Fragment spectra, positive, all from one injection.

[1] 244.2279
87.0434 / 25; 88.0479 / 20; 123.1154 / 21; 183.1826 / 17; 184.2068 / 106; 185.2097 / 12; 192.7666 / 12; 202.2169 / 868 (C12H28NO+ (loss of C2H2O)); 203.2208 / 103; 226.2161 / 71 (C14H28NO+ (loss of H2O)); 232.1206 / 13; 241.0272 / 15; 242.2885 / 16; 244.2270 / 1000 (precursor)
-> Likely formula C14H29NO2 ([M+H]+, ion C14H30NO2+). This scan alone may not settle the call. tR 5.3 min.

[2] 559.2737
93.0688 / 174 (C7H9+); 117.0683 / 139; 131.0809 / 139; 133.1010 / 146; 143.0864 / 159; 157.1010 / 377 (C12H13+); 169.1019 / 168; 185.1565 / 159; 199.1478 / 1000 (C15H19+); 257.1922 / 327; 259.1694 / 440 (C17H23O2+); 260.1753 / 155; 556.3610 / 142; 557.3587 / 399
-> Ion formula probably C27H43O12+. This scan alone may not settle the call. tR 5.3 min.

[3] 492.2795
119.0864 / 117; 120.0904 / 30; 133.1006 / 81; 147.1165 / 37; 175.1486 / 1000 (C13H19+); 176.1519 / 109; 235.1727 / 33; 295.1895 / 29; 353.2352 / 62; 355.2133 / 93; 413.2556 / 57; 415.2329 / 501 (C21H35O8+ (loss of C2H7NO2)); 416.2389 / 127; 419.1816 / 42
-> Likely formula C23H38O10 ([M+NH4]+, ion C23H42NO10+). tR 5.4 min.
Ranked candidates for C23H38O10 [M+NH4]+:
- (4,6,7,9-tetraacetyloxy-5-propyldecan-2-yl) acetate, CCCC(C(CC(C)OC(C)=O)OC(C)=O)C(OC(C)=O)C(CC(C)OC(C)=O)OC(C)=O: 0.09
- CCCC(CC(CC(CC(CC(C)OC(C)=O)OC(C)=O)OC(C)=O)OC(C)=O)OC(C)=O (in silico): 0.05
- something else: 0.86

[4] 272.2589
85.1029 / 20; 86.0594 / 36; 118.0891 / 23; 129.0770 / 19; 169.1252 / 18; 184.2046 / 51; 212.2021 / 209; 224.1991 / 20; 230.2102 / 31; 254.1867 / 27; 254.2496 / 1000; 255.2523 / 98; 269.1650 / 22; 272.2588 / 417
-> Ion formula probably C16H34NO2+. This scan alone may not settle the call. tR 5.2 min.

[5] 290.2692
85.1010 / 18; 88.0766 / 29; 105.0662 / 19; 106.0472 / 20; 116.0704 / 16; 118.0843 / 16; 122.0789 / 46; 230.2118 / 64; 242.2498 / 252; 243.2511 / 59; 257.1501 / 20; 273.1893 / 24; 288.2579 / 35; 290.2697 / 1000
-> Ion formula probably C16H36NO3+. tR 5.2 min.

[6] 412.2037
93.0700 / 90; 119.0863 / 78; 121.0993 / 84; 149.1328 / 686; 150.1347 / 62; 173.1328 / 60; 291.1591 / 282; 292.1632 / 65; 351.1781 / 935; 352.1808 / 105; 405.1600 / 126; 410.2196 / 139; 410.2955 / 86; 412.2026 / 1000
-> Likely formula C19H32O8 ([M+Na]+, ion C19H32NaO8+). The selected precursor is its M+1 isotope peak. tR 5.2 min.

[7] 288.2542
86.0614 / 44; 106.0864 / 12; 147.1158 / 12; 184.2036 / 53; 202.2165 / 13; 226.1499 / 15; 226.2169 / 1000 (C14H28NO+ (loss of C2H6O2)); 227.2209 / 237; 243.1997 / 22; 246.2450 / 92; 247.2537 / 12; 249.2550 / 15; 277.2178 / 12; 288.2535 / 239 (precursor)
-> Ion formula probably C16H34NO3+. This scan alone may not settle the call. tR 5.3 min.

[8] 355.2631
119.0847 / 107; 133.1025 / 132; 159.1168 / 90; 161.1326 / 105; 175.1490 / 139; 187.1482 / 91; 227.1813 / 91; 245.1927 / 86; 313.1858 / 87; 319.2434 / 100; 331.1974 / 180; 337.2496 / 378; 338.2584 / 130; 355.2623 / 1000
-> Composition C24H35O2+; not identified further. May be an in-source fragment. tR 5.4 min.

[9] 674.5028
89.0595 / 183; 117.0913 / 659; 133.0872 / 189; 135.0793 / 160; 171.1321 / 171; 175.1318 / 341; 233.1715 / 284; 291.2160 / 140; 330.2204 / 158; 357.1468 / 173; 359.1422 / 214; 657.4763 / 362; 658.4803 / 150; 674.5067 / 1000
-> Composition C33H72NO12+; not identified further. This scan alone may not settle the call. tR 5.3 min.

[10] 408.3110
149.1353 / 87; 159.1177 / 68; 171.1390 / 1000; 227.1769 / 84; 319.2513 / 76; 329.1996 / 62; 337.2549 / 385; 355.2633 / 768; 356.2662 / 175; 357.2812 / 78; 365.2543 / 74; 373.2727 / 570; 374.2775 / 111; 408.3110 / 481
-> Composition C24H42NO4+; not identified further. This scan alone may not settle the call. tR 5.4 min.

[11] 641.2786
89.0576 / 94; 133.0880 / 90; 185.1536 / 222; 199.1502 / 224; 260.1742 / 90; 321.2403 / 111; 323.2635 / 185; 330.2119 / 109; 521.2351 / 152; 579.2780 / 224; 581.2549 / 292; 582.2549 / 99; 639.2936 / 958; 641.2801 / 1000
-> Precursor loses C2H4O2 to 581.2549. No formula scored well. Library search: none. tR 5.3 min.

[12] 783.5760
319.2438 / 56; 337.2531 / 345 (C24H33O+); 338.2550 / 84; 339.2685 / 91 (C24H35O+); 355.2632 / 869 (C24H35O2+); 356.2669 / 191; 357.2794 / 1000 (C24H37O2+); 358.2838 / 216; 373.2748 / 793 (C24H37O3+); 374.2766 / 223; 375.2867 / 153 (C24H39O3+); 447.2444 / 60; 781.5627 / 142; 783.5754 / 143 (precursor)
-> Tentatively CC(CCC(=O)O)C1CCC2C3C(O)CC4CC(OC(=O)CCC(C)C5CCC6C7C(O)CC8CC(O)CCC8(C)C7CC(O)C56C)CCC4(C)C3CCC12C or a related isomer (C48H78O8, [M+H]+). tR 5.4 min.
Ranked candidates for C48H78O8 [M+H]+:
- CC(CCC(=O)O)C1CCC2C3C(O)CC4CC(OC(=O)CCC(C)C5CCC6C7C(O)CC8CC(O)CCC8(C)C7CC(O)C56C)CCC4(C)C3CCC12C: 0.38
- CC(CCC(=O)OC1CCC2(C)C(C1)CC(O)C1C2CC(O)C2(C)C(C(C)CCC(=O)O)CCC12)C1CCC2C3CCC4CC(O)CCC4(C)C3CC(O)C12C: 0.10
- CC(CCC(=O)OC1CCC2(C)C(C1)CC(O)C1C2CC(O)C2(C)C(C(C)CCC(=O)O)CCC12)C1CCC2C3C(O)CC4CC(O)CCC4(C)C3CCC12C: 0.07
- something else: 0.45

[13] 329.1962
79.0539 / 109 (C6H7+); 81.0684 / 33; 83.0847 / 52 (C6H11+); 87.0426 / 27; 93.0699 / 250 (C7H9+); 95.0840 / 21; 105.0709 / 22; 107.0858 / 163 (C8H11+); 121.1016 / 104 (C9H13+); 149.1327 / 1000 (C11H17+); 150.1088 / 31; 150.1374 / 157; 209.1514 / 23; 329.1974 / 50 (precursor)
-> Likely formula C17H28O6 ([M+H]+, ion C17H29O6+). tR 5.2 min.

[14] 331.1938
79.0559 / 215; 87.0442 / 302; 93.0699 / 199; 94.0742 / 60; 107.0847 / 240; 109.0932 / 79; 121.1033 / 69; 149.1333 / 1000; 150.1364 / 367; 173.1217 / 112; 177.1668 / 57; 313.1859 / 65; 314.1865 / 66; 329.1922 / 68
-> Low-mass fragments fit 107.0847 C8H11+, 93.0699 C7H9+, 87.0442 C4H7O2+. No formula scored well. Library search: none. tR 5.3 min.

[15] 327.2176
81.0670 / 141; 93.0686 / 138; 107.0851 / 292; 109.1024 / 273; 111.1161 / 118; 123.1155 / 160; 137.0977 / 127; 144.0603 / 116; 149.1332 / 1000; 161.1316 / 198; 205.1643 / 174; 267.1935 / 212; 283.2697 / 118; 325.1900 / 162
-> Ion formula probably C18H31O5+. This scan alone may not settle the call. tR 5.2 min.

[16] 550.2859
117.0705 / 69 (C9H9+); 131.0853 / 289 (C10H11+); 145.1021 / 228; 171.1385 / 156 (C10H19O2+); 173.1332 / 1000 (C13H17+); 174.1379 / 139; 231.1738 / 140 (C16H23O+); 233.1541 / 574 (C15H21O2+); 411.2395 / 117 (C22H35O7+); 413.2167 / 127 (C21H33O8+); 471.2579 / 162 (C24H39O9+ (loss of CH5NO3)); 473.2391 / 698 (C23H37O10+ (loss of C2H7NO2)); 474.2423 / 250; 550.2842 / 86 (precursor)
-> Ion formula probably C25H44NO12+. This scan alone may not settle the call. tR 5.1 min.

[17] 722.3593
143.0854 / 176 (C11H11+); 155.0865 / 270; 183.1183 / 204; 225.1646 / 1000 (C17H21+); 283.2042 / 206 (C20H27O+); 285.1879 / 451; 345.2092 / 262 (C24H27NO+•); 357.2781 / 447 (C24H37O2+); 413.2679 / 302; 643.3405 / 209; 645.3137 / 470 (C31H49O14+ (loss of C2H7NO2)); 646.3182 / 260 (C31H50O14+•); 720.3797 / 240; 722.3598 / 274 (precursor)
-> Ion formula probably C33H56NO16+. This scan alone may not settle the call. tR 5.4 min.

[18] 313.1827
85.1040 / 173; 91.0542 / 718 (C7H7+); 93.0685 / 134; 105.0713 / 289; 119.0894 / 85 (C6H15S+); 149.0994 / 111 (C7H17OS+); 159.0137 / 247; 177.0199 / 127; 185.0258 / 113 (C8H9O3S+); 186.1401 / 102 (C14H18+•); 256.2643 / 139; 293.2038 / 81; 295.1737 / 189 (C17H27O2S+ (loss of H2O)); 313.1830 / 1000 (precursor)
-> Ion formula probably C17H29O3S+. tR 5.3 min.

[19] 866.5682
89.0596 / 63 (C4H9O2+ (*CCOCCO)); 115.0777 / 10; 127.1106 / 11; 133.0865 / 126; 171.1386 / 1000 (C10H19O2+ (*CCOC(=O)CCCCCCC)); 172.1423 / 76; 177.1131 / 56; 215.1665 / 15; 373.2731 / 11; 457.2258 / 10; 819.5089 / 12; 849.5433 / 30; 850.5440 / 21; 866.5692 / 774 (precursor)
-> [M+NH4]+ of C40H80O18, probably CCCCCCCC(=O)OCCOCCOCCOCCOCCOCCOCCOCCOCCOCCOCCOCCOCCOCCOCCOCCO. tR 5.0 min.
Ranked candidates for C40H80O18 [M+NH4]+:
- CCCCCCCC(=O)OCCOCCOCCOCCOCCOCCOCCOCCOCCOCCOCCOCCOCCOCCOCCOCCO: 0.73
- something else: 0.27

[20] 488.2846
91.0536 / 109 (C7H7+); 145.0999 / 128 (C11H13+); 149.1315 / 184 (C11H17+); 171.1181 / 114; 173.1323 / 221 (C13H17+); 185.1345 / 112; 231.1767 / 353; 232.1858 / 153; 291.1935 / 246 (C18H27O3+); 351.2163 / 402 (C20H31O5+); 352.2233 / 112 (C20H32O5+•); 411.2383 / 1000 (C22H35O7+ (loss of C2H7NO2)); 412.2407 / 300; 413.2493 / 112
-> Ion formula probably C24H42NO9+. This scan alone may not settle the call. tR 5.2 min.

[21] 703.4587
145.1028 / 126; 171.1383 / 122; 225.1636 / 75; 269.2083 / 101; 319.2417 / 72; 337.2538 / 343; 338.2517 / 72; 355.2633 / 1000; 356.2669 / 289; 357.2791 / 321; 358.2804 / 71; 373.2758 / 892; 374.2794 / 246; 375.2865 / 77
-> Low-mass fragments fit 171.1383 C10H19O2+. No formula scored well. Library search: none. tR 5.4 min.

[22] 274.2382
107.0891 / 39; 146.1073 / 40; 159.1056 / 52; 184.2033 / 61; 212.1342 / 33; 212.2012 / 1000 (C13H26NO+ (loss of C2H6O2)); 212.2342 / 53; 213.2298 / 33; 240.9133 / 32; 246.2378 / 61; 254.2466 / 288; 255.2520 / 408; 272.2603 / 165; 274.2398 / 257 (precursor)
-> Ion formula probably C15H32NO3+. tR 5.2 min.
Ranked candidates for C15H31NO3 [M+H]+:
- N-[2-(2-hydroxyethoxy)ethyl]undecanamide, CCCCCCCCCCC(=O)NCCOCCO: 0.44
- something else: 0.56

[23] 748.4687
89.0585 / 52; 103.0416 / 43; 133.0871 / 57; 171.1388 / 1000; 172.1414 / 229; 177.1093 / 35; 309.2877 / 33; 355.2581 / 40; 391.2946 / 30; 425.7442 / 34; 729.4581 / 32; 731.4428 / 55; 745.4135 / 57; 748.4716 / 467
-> Ion formula probably C34H70NO16+. This scan alone may not settle the call. tR 5.1 min.

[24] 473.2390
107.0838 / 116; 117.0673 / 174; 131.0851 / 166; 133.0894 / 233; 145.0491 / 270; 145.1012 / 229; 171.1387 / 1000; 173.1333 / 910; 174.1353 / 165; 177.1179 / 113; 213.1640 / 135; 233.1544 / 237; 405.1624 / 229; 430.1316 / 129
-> Ion formula probably C23H37O10+. tR 5.1 min.

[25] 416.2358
85.0639 / 29; 91.0546 / 31; 105.0699 / 69 (C8H9+); 119.0856 / 157 (C9H11+); 120.0888 / 40; 131.0842 / 35; 133.1010 / 115; 147.1150 / 44; 161.1325 / 28; 173.1336 / 33; 175.1482 / 1000 (C13H19+); 176.1525 / 186; 373.2685 / 31; 416.2338 / 122 (precursor)
-> Tentatively Cc1cc(C(C)(C)C)cc(C)c1CN1CCN(c2ccc(S(N)(=O)=O)cc2)CC1 (C23H33N3O2S, [M+H]+). tR 5.4 min.
Ranked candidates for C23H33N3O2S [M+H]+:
- Cc1cc(C(C)(C)C)cc(C)c1CN1CCN(c2ccc(S(N)(=O)=O)cc2)CC1: 0.52
- something else: 0.48

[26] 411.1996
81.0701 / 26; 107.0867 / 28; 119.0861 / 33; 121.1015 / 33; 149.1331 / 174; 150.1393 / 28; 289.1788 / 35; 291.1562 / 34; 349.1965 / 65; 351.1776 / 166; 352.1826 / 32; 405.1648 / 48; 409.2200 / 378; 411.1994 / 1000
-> Likely formula C19H32O8 ([M+Na]+, ion C19H32NaO8+). tR 5.2 min.

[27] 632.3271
117.0706 / 230 (C9H9+); 133.0823 / 215; 171.1170 / 290 (C13H15+); 171.1367 / 238 (C10H19O2+); 197.1343 / 333; 211.1510 / 255; 255.1749 / 880 (C18H23O+); 315.1989 / 417 (C23H25N+•); 335.1649 / 243 (C22H23O3+); 375.2142 / 258 (C22H31O5+); 495.2642 / 300; 555.2799 / 1000 (C28H43O11+ (loss of C2H7NO2)); 556.2822 / 485; 629.3522 / 252
-> Ion formula probably C30H50NO13+. tR 5.2 min.

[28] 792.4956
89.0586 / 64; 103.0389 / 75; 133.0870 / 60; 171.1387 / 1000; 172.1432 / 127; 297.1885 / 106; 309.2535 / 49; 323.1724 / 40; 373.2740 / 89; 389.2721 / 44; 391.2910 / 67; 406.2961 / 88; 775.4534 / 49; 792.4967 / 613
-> Composition C36H74NO17+; not identified further. This scan alone may not settle the call. tR 5.1 min.

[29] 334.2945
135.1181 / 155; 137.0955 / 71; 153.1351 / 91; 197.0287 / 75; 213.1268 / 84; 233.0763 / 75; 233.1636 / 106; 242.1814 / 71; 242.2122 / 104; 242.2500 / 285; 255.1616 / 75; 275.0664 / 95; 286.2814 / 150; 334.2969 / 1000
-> Ion formula probably C18H40NO4+. This scan alone may not settle the call. tR 5.1 min.

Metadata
Species: Homo sapiens
Acquired on: maXis
Study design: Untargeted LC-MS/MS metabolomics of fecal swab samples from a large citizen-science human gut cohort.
Material: feces
Extract: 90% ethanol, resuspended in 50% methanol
Project: AmericanGut3K dataset
